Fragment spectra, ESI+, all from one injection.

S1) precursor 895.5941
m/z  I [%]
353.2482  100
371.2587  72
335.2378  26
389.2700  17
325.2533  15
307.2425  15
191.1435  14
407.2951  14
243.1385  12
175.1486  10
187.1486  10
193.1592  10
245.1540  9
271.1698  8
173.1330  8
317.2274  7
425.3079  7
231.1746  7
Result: Fragments with one fitting formula: 173.1330 C13H17+. Retention time: 13.4 min.

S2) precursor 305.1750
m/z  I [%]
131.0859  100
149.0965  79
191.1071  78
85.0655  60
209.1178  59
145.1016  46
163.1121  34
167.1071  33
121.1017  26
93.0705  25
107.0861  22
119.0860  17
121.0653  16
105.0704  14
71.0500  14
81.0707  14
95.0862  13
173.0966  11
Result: Tentative composition C18H25O4+. Retention time: 13.5 min.
Annotated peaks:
- m/z 71.0500 C4H7O+
- m/z 81.0707 C6H9+
- m/z 85.0655 C5H9O+
- m/z 93.0705 C7H9+
- m/z 95.0862 C7H11+
- m/z 105.0704 C8H9+
- m/z 107.0861 C8H11+ (loss of C10H14O4)
- m/z 119.0860 C9H11+ (loss of C9H14O4)
- m/z 121.0653 C8H9O+ (loss of C10H16O3)
- m/z 121.1017 C9H13+ (loss of C9H12O4)
- m/z 131.0859 C10H11+ (loss of C8H14O4)
- m/z 145.1016 C11H13+ (loss of C7H12O4)
- m/z 149.0965 C10H13O+ (loss of C8H12O3)
- m/z 163.1121 C11H15O+ (loss of C7H10O3)
- m/z 167.1071 C10H15O2+ (loss of C8H10O2)
- m/z 173.0966 C12H13O+ (loss of C6H12O3)
- m/z 191.1071 C12H15O2+ (loss of C6H10O2)
- m/z 209.1178 C12H17O3+ (loss of C6H8O)

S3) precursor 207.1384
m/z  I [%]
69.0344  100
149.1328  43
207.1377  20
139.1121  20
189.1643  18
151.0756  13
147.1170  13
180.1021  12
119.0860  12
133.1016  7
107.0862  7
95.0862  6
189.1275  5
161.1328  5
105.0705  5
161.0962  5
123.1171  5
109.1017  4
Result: Likely formula C13H18O2 ([M+H]+, ion C13H19O2+). Retention time: 13.5 min.
Possible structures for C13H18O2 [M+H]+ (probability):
- 0.26 alpha-3-Oxo-damascone, CC=CC(=O)C1C(C)=CC(=O)CC1(C)C
- 0.04 CC=CC(=O)C1C(C)(C)CC=C2OC21C
- 0.03 CC=CC(=O)C12OC(C=C1C)CC2(C)C
- 0.67 not listed
Annotated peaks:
- m/z 69.0344 C4H5O+ (loss of C9H14O)
- m/z 95.0862 C7H11+ (loss of C6H8O2)
- m/z 105.0705 C8H9+ (loss of C5H10O2)
- m/z 107.0862 C8H11+ (loss of C5H8O2)
- m/z 109.1017 C8H13+ (loss of C5H6O2)
- m/z 119.0860 C9H11+ (loss of C4H8O2)
- m/z 123.1171 C9H15+ (loss of C4H4O2)
- m/z 133.1016 C10H13+ (loss of C3H6O2)
- m/z 139.1121 C9H15O+ (loss of C4H4O)
- m/z 147.1170 C11H15+ (loss of C2H4O2)
- m/z 149.1328 C11H17+ (loss of C2H2O2)
- m/z 151.0756 C9H11O2+ (loss of C4H8)
- m/z 161.0962 C11H13O+ (loss of C2H6O)
- m/z 161.1328 C12H17+ (loss of CH2O2)
- m/z 189.1275 C13H17O+ (loss of H2O)
- m/z 207.1377 C13H19O2+ (precursor)

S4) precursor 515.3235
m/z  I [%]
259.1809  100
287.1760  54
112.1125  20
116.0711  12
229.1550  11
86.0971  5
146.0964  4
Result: Likely formula C28H42N4O5 ([M+H]+, ion C28H43N4O5+). Retention time: 13.5 min.
Annotated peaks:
- m/z 86.0971 C5H12N+
- m/z 112.1125 C7H14N+
- m/z 116.0711 C5H10NO2+
- m/z 146.0964 C10H12N+
- m/z 229.1550 C11H21N2O3+
- m/z 259.1809 C16H23N2O+
- m/z 287.1760 C17H23N2O2+

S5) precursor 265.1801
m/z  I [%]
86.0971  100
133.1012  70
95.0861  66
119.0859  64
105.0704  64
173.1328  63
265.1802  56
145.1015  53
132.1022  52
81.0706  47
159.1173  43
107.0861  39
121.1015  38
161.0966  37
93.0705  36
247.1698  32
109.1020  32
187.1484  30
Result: Mass differences fit H2O to 247.1698. Fragments with one fitting formula: 173.1328 C13H17+, 159.1173 C12H15+, 145.1015 C11H13+, 133.1012 C10H13+, 121.1015 C9H13+, 119.0859 C9H11+, 109.1020 C8H13+, 107.0861 C8H11+, 105.0704 C8H9+, 95.0861 C7H11+, 93.0705 C7H9+, 86.0971 C5H12N+, 81.0706 C6H9+. Possible markers: 86.0971 (leucine or isoleucine immonium). Retention time: 13.5 min.

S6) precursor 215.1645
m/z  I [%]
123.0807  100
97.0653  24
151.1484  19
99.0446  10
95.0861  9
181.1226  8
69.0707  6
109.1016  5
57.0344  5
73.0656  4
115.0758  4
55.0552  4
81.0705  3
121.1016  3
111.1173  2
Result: Likely formula C12H22O3 ([M+H]+, ion C12H23O3+). Much of the strong signal is not assigned to this ion. Retention time: 13.5 min.

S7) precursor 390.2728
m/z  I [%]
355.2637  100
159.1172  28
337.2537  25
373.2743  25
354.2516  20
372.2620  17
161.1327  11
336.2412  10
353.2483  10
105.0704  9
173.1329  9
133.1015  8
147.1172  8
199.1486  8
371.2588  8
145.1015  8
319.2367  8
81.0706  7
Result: Tentative composition C24H37O4+. What was isolated is the M+1 isotope of that ion. Retention time: 13.5 min.

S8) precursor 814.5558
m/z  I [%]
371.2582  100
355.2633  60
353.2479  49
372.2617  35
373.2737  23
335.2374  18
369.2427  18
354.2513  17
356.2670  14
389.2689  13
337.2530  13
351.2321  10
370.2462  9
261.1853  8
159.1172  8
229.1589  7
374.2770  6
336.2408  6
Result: Tentative composition C48H77O10+. What was isolated is the M+1 isotope of that ion. Retention time: 13.5 min.

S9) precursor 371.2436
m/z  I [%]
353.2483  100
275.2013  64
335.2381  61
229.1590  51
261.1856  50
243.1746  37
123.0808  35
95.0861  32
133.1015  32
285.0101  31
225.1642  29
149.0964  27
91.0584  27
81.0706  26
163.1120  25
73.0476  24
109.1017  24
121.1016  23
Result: Composition C20H35O6+; not identified further. This ion alone may not settle the call. Retention time: 13.5 min.
Annotated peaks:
- m/z 81.0706 C6H9+
- m/z 95.0861 C7H11+
- m/z 109.1017 C8H13+
- m/z 121.1016 C9H13+
- m/z 123.0808 C8H11O+
- m/z 133.1015 C10H13+
- m/z 149.0964 C10H13O+
- m/z 163.1120 C11H15O+
- m/z 225.1642 C17H21+ (loss of C3H14O6)
- m/z 243.1746 C17H23O+ (loss of C3H12O5)
- m/z 261.1856 C17H25O2+ (loss of C3H10O4)
- m/z 275.2013 C18H27O2+ (loss of C2H8O4)

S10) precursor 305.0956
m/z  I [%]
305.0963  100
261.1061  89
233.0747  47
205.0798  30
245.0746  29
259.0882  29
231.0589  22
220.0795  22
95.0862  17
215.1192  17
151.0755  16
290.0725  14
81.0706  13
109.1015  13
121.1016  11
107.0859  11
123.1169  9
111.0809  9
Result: Likely formula C15H16N2O3S ([M+H]+, ion C15H17N2O3S+). Retention time: 13.5 min.
Annotated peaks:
- m/z 81.0706 C6H9+
- m/z 95.0862 C7H11+
- m/z 107.0859 C8H11+ (loss of C7H6N2O3S)
- m/z 109.1015 C8H13+ (loss of C7H4N2O3S)
- m/z 111.0809 C7H11O+ (loss of C8H6N2O2S)
- m/z 121.1016 C9H13+ (loss of C6H4N2O3S)
- m/z 151.0755 C9H11O2+ (loss of C6H6N2OS)
- m/z 205.0798 C11H13N2S+ (loss of C4H4O3)
- m/z 215.1192 C13H15N2O+ (loss of C2H2O2S)
- m/z 220.0795 C12H14NOS+ (loss of C3H3NO2)
- m/z 231.0589 C12H11N2OS+ (loss of C3H6O2)
- m/z 233.0747 C12H13N2OS+ (loss of C3H4O2)
- m/z 245.0746 C13H13N2OS+ (loss of C2H4O2)
- m/z 261.1061 C14H17N2OS+ (loss of CO2)
- m/z 290.0725 C14H14N2O3S+•
- m/z 305.0963 C15H17N2O3S+ (precursor)

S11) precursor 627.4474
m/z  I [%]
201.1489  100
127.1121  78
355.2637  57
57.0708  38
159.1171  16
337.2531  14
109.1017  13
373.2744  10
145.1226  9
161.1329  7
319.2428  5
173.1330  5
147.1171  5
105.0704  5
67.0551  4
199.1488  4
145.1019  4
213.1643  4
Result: Fragments with one fitting formula: 161.1329 C12H17+, 159.1171 C12H15+, 109.1017 C8H13+, 57.0708 C4H9+. Retention time: 13.5 min.

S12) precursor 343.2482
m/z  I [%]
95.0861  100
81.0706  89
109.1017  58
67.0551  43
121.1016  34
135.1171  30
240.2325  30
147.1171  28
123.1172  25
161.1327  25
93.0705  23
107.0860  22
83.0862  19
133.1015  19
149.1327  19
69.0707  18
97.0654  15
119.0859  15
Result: Likely formula C19H34O5 ([M+H]+, ion C19H35O5+). Retention time: 13.6 min.
Annotated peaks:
- m/z 67.0551 C5H7+
- m/z 69.0707 C5H9+
- m/z 81.0706 C6H9+
- m/z 83.0862 C6H11+
- m/z 93.0705 C7H9+
- m/z 95.0861 C7H11+
- m/z 97.0654 C6H9O+
- m/z 107.0860 C8H11+
- m/z 109.1017 C8H13+
- m/z 119.0859 C9H11+
- m/z 121.1016 C9H13+
- m/z 123.1172 C9H15+
- m/z 133.1015 C10H13+
- m/z 135.1171 C10H15+
- m/z 147.1171 C11H15+ (loss of C8H20O5)
- m/z 149.1327 C11H17+ (loss of C8H18O5)
- m/z 161.1327 C12H17+ (loss of C7H18O5)

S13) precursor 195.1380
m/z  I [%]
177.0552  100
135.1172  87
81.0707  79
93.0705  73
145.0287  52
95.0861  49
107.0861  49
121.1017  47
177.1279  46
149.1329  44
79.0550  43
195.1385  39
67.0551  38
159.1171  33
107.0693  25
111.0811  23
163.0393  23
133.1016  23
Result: Composition C12H19O2+; not identified further. Retention time: 13.6 min.
Annotated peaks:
- m/z 67.0551 C5H7+ (loss of C7H12O2)
- m/z 79.0550 C6H7+ (loss of C6H12O2)
- m/z 81.0707 C6H9+ (loss of C6H10O2)
- m/z 93.0705 C7H9+ (loss of C5H10O2)
- m/z 95.0861 C7H11+ (loss of C5H8O2)
- m/z 107.0861 C8H11+ (loss of C4H8O2)
- m/z 111.0811 C7H11O+ (loss of C5H8O)
- m/z 121.1017 C9H13+ (loss of C3H6O2)
- m/z 133.1016 C10H13+ (loss of C2H6O2)
- m/z 135.1172 C10H15+ (loss of C2H4O2)
- m/z 149.1329 C11H17+ (loss of CH2O2)
- m/z 159.1171 C12H15+ (loss of 2 H2O)
- m/z 177.1279 C12H17O+ (loss of H2O)
- m/z 195.1385 C12H19O2+ (precursor)

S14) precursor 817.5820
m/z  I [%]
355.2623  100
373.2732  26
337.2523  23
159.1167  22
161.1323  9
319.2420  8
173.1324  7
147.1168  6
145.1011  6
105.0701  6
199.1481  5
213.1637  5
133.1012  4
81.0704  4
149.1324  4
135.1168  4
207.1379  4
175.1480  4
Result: Composition C48H81O10+; not identified further. Retention time: 13.6 min.

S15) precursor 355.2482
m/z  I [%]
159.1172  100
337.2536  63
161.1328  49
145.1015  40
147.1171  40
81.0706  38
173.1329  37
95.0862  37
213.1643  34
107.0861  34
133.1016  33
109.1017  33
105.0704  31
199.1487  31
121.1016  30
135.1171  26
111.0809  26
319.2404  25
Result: Likely formula C20H34O5 ([M+H]+, ion C20H35O5+). Retention time: 13.6 min.
Annotated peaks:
- m/z 81.0706 C6H9+
- m/z 95.0862 C7H11+
- m/z 105.0704 C8H9+
- m/z 107.0861 C8H11+
- m/z 109.1017 C8H13+
- m/z 111.0809 C7H11O+
- m/z 121.1016 C9H13+
- m/z 133.1016 C10H13+
- m/z 135.1171 C10H15+
- m/z 145.1015 C11H13+
- m/z 147.1171 C11H15+
- m/z 159.1172 C12H15+ (loss of C8H20O5)
- m/z 161.1328 C12H17+ (loss of C8H18O5)
- m/z 173.1329 C13H17+ (loss of C7H18O5)

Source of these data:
Sample origin: Mus musculus
Mass spectrometer: Q-Exactive
Study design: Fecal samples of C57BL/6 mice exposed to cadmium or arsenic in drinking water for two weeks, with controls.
Medium: drinking water
Time: 2 weeks exposure
Material: feces
Method: nanoLC Q-Exactive positive DDA
Strain: C57BL/6
Title: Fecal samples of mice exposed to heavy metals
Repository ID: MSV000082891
